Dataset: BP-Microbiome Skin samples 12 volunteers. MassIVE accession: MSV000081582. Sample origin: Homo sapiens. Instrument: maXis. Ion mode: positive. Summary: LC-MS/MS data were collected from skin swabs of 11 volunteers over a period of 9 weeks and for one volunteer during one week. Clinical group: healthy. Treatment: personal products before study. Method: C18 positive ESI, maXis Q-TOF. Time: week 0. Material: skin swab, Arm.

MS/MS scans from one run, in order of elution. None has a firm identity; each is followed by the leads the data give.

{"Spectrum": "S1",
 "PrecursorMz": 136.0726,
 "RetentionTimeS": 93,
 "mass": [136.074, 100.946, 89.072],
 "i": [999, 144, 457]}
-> Ion formula probably C6H11NNaO+. Another ion of the same compound would help confirm this.

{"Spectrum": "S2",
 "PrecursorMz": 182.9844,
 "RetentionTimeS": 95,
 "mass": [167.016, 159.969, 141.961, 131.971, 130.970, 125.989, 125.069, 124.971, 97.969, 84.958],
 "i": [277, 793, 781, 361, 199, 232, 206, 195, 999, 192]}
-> Likely inorganic or metal-containing ion. Estimated probability 0.80.

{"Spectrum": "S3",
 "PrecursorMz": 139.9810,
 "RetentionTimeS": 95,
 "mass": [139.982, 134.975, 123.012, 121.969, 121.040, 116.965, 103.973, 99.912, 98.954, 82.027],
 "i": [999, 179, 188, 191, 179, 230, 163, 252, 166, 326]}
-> Likely inorganic or metal-containing ion. A better scan would help confirm this. Estimated probability 0.69.

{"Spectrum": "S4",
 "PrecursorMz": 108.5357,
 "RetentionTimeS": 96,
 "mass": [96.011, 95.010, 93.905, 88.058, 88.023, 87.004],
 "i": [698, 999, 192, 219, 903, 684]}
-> Likely inorganic or metal-containing ion. A better scan would help confirm this. Estimated probability 0.59.

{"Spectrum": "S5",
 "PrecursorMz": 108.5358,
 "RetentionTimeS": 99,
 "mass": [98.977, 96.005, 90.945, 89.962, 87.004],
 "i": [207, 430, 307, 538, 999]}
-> Likely inorganic or metal-containing ion. A better scan would help confirm this. Estimated probability 0.60.

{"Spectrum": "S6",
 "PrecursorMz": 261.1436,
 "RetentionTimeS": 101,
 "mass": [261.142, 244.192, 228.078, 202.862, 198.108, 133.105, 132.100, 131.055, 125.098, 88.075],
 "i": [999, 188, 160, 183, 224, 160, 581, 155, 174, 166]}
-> Composition C11H21N2O5+; not identified further. A better scan would help confirm this. Some main peaks are unassigned, so the spectrum may be mixed.

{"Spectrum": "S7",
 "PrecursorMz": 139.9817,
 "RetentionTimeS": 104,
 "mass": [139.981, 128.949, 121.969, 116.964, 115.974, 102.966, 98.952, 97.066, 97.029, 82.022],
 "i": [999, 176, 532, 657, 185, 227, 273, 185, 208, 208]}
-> Likely inorganic or metal-containing ion. A better scan would help confirm this. Estimated probability 0.72.

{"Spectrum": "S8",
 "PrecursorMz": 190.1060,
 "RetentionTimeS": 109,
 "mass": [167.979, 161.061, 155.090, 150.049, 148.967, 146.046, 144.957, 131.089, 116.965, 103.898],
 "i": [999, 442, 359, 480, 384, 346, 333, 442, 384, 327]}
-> Ion formula probably C8H16NO4+. A better scan would help confirm this. Some main peaks are unassigned, so the spectrum may be mixed.

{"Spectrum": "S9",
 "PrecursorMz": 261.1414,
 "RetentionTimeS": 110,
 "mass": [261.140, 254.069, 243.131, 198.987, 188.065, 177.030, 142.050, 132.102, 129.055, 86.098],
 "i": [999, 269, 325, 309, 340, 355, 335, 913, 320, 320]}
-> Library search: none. No formula scored well. Mass differences fit H2O to 243.131.

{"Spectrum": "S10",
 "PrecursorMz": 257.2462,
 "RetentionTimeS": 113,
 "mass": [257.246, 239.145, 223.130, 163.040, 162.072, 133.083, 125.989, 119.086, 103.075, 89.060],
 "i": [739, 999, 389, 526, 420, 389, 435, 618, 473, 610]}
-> Ion formula probably C16H33O2+. A better scan would help confirm this. Some main peaks are unassigned, so the spectrum may be mixed.

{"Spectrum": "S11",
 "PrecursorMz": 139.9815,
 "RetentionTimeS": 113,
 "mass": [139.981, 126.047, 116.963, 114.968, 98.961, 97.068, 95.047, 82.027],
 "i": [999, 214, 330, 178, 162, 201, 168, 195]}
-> Likely inorganic or metal-containing ion. A better scan would help confirm this. Estimated probability 0.75.

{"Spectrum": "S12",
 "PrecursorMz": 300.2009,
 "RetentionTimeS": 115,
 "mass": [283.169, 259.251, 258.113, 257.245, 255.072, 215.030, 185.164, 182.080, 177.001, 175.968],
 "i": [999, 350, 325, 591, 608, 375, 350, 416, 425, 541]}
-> Composition C12H30NO7+; not identified further. A better scan would help confirm this. Some main peaks are unassigned, so the spectrum may be mixed.

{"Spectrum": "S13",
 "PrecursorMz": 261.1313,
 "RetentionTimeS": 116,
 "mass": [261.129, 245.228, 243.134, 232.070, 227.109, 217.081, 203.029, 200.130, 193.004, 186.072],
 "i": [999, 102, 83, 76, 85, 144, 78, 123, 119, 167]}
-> Composition C10H22NaO6+; not identified further. Another ion of the same compound would help confirm this.

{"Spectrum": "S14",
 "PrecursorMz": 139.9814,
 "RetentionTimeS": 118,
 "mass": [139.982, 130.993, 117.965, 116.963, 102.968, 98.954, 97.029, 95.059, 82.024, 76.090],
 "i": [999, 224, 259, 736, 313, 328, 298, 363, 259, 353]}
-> Likely inorganic or metal-containing ion. A better scan would help confirm this. Estimated probability 0.76.

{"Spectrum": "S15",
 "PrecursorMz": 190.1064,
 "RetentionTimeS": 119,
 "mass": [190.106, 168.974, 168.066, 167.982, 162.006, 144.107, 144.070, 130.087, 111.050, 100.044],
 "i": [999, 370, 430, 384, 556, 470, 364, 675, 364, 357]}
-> Composition C8H16NO4+; not identified further. A better scan would help confirm this. Some main peaks are unassigned, so the spectrum may be mixed.

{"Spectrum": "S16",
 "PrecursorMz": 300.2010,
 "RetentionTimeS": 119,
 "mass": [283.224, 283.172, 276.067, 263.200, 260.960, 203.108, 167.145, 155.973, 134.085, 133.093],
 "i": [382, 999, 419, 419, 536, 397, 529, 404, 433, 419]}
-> Composition C12H30NO7+; not identified further. A better scan would help confirm this. Some main peaks are unassigned, so the spectrum may be mixed.

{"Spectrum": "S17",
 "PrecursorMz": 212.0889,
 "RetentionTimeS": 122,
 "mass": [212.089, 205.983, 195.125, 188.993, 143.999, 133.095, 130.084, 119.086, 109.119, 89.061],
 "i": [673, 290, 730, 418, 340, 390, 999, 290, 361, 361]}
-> Ion formula probably C8H15NNaO4+. Another ion of the same compound would help confirm this.

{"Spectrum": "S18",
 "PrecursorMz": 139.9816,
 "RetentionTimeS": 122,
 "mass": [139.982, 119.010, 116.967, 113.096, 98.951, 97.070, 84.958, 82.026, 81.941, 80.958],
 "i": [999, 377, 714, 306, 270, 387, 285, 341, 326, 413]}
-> Likely inorganic or metal-containing ion. A better scan would help confirm this. Estimated probability 0.76.

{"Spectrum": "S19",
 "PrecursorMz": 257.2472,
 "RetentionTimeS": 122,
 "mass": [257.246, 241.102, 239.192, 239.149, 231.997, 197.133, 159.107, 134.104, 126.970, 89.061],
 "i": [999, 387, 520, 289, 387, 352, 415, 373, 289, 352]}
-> Ion formula probably C16H33O2+. A better scan would help confirm this. Some main peaks are unassigned, so the spectrum may be mixed.

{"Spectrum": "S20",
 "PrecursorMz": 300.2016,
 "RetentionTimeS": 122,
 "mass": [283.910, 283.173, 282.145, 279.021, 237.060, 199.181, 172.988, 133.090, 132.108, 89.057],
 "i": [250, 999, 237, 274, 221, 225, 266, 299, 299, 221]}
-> Composition C12H30NO7+; not identified further. A better scan would help confirm this. Some main peaks are unassigned, so the spectrum may be mixed.

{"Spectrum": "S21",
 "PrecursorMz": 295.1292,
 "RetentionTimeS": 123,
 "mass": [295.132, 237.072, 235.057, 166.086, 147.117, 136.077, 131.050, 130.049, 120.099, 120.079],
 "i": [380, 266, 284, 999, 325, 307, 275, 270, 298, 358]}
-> Tentatively Glutamylphenylalanine, NC(CCC(=O)NC(Cc1ccccc1)C(=O)O)C(=O)O (C14H18N2O5, [M+H]+). Some main peaks are unassigned, so the spectrum may be mixed.

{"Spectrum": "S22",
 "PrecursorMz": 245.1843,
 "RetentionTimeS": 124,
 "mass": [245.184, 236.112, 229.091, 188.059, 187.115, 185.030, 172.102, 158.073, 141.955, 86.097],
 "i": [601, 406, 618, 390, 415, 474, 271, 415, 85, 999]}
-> Composition C12H25N2O3+; not identified further. A better scan would help confirm this. Some main peaks are unassigned, so the spectrum may be mixed.

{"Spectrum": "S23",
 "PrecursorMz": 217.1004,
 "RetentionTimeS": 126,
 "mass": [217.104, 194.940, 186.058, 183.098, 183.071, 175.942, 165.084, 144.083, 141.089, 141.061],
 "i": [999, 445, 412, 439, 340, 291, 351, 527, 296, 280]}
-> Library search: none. No formula scored well. Mass differences fit CH5N to 186.058.

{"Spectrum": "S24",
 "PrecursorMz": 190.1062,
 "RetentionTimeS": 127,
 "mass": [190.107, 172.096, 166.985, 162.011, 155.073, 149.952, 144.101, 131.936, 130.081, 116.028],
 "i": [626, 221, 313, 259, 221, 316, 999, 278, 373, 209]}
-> Ion formula probably C8H16NO4+. Some main peaks are unassigned, so the spectrum may be mixed.

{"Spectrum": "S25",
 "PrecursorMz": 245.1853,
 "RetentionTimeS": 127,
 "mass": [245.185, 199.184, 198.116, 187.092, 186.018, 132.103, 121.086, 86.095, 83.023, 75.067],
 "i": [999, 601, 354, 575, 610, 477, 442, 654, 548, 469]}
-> Composition C12H25N2O3+; not identified further. A better scan would help confirm this.

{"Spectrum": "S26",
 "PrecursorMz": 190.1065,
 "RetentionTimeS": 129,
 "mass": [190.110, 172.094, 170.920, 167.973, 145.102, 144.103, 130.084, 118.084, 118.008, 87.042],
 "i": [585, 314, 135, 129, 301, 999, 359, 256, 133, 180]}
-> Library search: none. No formula scored well. Mass differences fit C2H4O2 to 130.084. Small ions: 144.103 C7H14NO2+.

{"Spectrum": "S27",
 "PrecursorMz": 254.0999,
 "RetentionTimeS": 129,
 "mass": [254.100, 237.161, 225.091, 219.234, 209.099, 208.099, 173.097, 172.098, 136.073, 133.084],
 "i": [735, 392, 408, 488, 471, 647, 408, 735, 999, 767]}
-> Composition C12H16NO5+; not identified further. A better scan would help confirm this. Some main peaks are unassigned, so the spectrum may be mixed.

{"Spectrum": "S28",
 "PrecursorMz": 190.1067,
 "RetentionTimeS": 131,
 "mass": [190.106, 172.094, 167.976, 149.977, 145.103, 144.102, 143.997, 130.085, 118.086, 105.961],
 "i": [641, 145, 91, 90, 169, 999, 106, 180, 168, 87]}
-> Ion formula probably C8H16NO4+. Estimated probability 0.86.
Peak assignments: 190.106 C8H16NO4+ (precursor); 144.102 C7H14NO2+ (loss of CH2O2); 130.085 C6H12NO2+ (loss of C2H4O2); 118.086 C5H12NO2+ (loss of C3H4O2)

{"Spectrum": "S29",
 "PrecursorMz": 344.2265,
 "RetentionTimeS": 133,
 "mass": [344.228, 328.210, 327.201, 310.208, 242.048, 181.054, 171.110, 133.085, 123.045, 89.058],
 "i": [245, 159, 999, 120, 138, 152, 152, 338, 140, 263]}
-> Likely heptaethylene glycol, OCCOCCOCCOCCOCCOCCOCCO (C14H30O8, [M+NH4]+). A better scan would help confirm this. Estimated probability 0.89.
Chance of each structure for C14H30O8 [M+NH4]+: heptaethylene glycol, OCCOCCOCCOCCOCCOCCOCCO (89%); not listed (11%)
Peak assignments: 344.228 C14H34NO8+ (precursor); 327.201 C14H31O8+ (loss of NH3); 133.085 C6H13O3+; 123.045 C7H7O2+; 89.058 C4H9O2+

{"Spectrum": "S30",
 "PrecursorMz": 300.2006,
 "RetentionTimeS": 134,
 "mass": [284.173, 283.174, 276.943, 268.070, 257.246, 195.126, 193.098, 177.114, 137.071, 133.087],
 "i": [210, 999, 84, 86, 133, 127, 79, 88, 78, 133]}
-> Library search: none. No formula scored well. Mass differences fit NH3 to 283.174.

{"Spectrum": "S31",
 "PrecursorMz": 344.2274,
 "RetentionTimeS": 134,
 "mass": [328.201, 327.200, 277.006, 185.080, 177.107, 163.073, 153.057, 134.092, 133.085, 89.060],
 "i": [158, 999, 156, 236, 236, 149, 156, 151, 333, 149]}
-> Composition C14H34NO8+; not identified further. A better scan would help confirm this.

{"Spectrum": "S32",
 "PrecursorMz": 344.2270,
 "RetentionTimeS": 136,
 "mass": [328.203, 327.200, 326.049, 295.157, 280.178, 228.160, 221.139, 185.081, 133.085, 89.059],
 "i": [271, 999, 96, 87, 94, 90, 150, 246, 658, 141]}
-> Best structure, with high confidence: heptaethylene glycol, OCCOCCOCCOCCOCCOCCOCCO (C14H30O8, [M+NH4]+). A better scan would help confirm this. Estimated probability 0.91.
Chance of each structure for C14H30O8 [M+NH4]+: heptaethylene glycol, OCCOCCOCCOCCOCCOCCOCCO (91%); not listed (9%)
Peak assignments: 327.200 C14H31O8+ (loss of NH3); 228.160 C12H22NO3+ (loss of C2H12O5); 185.081 C9H13O4+ (loss of C5H21NO4); 133.085 C6H13O3+; 89.059 C4H9O2+

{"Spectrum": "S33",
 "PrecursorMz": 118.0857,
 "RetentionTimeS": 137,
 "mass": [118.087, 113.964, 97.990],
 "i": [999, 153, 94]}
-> Composition C5H12NO2+; not identified further. A better scan would help confirm this.

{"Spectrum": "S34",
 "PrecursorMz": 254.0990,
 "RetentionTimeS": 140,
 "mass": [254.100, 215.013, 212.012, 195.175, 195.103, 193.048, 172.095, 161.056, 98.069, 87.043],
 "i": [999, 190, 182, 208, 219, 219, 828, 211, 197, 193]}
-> Ion formula probably C10H17NNaO5+. Another ion of the same compound would help confirm this. Estimated probability 0.88.
Peak assignments: 254.100 C10H17NNaO5+ (precursor); 193.048 C8H10NaO4+ (loss of C2H7NO); 172.095 C6H15NNaO3+ (loss of C4H2O2); 161.056 C8H10NaO2+ (loss of C2H7NO3); 87.043 C4H7O2+ (loss of C6H10NNaO3)
